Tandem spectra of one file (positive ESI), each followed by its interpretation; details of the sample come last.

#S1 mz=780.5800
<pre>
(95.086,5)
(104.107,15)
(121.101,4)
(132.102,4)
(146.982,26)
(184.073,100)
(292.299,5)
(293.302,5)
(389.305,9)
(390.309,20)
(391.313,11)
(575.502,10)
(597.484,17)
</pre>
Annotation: Low-mass fragments fit 104.107 C5H14NO+, 95.086 C7H11+. No formula scored well. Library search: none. Eluted at 57.0 min.

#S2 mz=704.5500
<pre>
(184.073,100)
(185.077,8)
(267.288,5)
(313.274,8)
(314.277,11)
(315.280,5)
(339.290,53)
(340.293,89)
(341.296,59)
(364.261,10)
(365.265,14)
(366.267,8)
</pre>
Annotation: Likely the lipid PE O-34:2 (C39H76NO7P, [M+H]+). What was isolated is the M+2 isotope of that ion. Eluted at 57.0 min.

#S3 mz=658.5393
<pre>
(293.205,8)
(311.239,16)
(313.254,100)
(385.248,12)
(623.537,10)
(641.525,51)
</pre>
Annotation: Ion formula probably C41H72NO5+. Eluted at 57.0 min.
Peaks: 313.254 C22H33O+

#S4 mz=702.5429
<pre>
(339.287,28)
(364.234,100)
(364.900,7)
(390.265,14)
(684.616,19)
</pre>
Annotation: Ion formula probably C39H77NO7P+. Eluted at 57.1 min.

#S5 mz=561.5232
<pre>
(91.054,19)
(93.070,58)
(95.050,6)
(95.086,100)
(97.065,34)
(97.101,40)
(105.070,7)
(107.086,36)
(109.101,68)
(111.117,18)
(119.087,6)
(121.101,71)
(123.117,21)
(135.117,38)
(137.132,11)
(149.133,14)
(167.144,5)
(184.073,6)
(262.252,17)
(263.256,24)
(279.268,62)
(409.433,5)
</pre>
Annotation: C37H69O3+; most likely C37H68O3 as [M+H]+. No structure assigned. Eluted at 57.1 min.
Peaks: 91.054 C7H7+; 93.070 C7H9+; 95.050 C6H7O+; 95.086 C7H11+; 97.065 C6H9O+; 97.101 C7H13+; 105.070 C8H9+; 107.086 C8H11+; 109.101 C8H13+; 111.117 C8H15+; 119.087 C9H11+; 121.101 C9H13+; 123.117 C9H15+; 135.117 C10H15+; 149.133 C11H17+; 167.144 C11H19O+; 279.268 C19H35O+

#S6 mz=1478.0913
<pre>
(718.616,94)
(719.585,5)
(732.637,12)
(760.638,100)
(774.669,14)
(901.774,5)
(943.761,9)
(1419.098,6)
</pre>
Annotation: Ion formula probably C82H156N2NaO14P2+. This ion alone may not settle the call. Some main peaks are unassigned, so the spectrum may be mixed. Eluted at 57.2 min.

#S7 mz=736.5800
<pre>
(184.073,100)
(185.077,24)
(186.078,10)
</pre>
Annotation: A weak lead: PC O-32:0;O, C40H82NO8P, [M+H]+. Eluted at 57.3 min.
Peaks: 184.073 C5H15NO4P+

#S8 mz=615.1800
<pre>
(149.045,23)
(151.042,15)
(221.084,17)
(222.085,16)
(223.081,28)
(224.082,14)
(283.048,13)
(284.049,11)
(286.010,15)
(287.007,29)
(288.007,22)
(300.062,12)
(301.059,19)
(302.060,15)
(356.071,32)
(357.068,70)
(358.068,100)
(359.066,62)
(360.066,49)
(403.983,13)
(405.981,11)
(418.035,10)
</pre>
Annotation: Candidate ion formulas, none certain: C27H32N2NaO13+ (96% of fragment height). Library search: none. Eluted at 57.5 min.

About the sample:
Sample origin: Mus musculus
Mass spectrometer: LTQ Orbitrap Velos
Method: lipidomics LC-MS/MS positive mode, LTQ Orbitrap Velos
Time: 7 days
Material: lung
Title: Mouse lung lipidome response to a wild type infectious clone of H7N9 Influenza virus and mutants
Keywords: omics, lipidomics, H7N9
MassIVE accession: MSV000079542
